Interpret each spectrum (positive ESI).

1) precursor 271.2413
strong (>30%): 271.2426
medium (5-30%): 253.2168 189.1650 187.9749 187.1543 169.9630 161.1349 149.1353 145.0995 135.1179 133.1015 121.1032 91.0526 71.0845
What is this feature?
Ion formula probably C20H31+. It comes off at 657 s.

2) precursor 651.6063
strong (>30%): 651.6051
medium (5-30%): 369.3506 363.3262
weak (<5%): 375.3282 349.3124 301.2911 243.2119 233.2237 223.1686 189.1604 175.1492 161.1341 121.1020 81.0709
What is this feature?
Ranked ion formulas (unconfirmed): C45H79O2+ (score 0.79, explains 46%). If right, neutral C45H78O2, [M+H]+. If C45H79O2+: fragments: 369.3506 C27H45+, 363.3262 C24H43O2+, 223.1686 C14H23O2+. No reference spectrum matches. It comes off at 657 s.

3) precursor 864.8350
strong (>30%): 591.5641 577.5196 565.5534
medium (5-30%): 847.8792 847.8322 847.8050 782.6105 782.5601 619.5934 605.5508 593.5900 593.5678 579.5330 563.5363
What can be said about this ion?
Ion formula probably C55H110NO5+. This ion alone may not settle the call. It comes off at 674 s.

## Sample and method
Organism listed for the study: Homo sapiens
Project: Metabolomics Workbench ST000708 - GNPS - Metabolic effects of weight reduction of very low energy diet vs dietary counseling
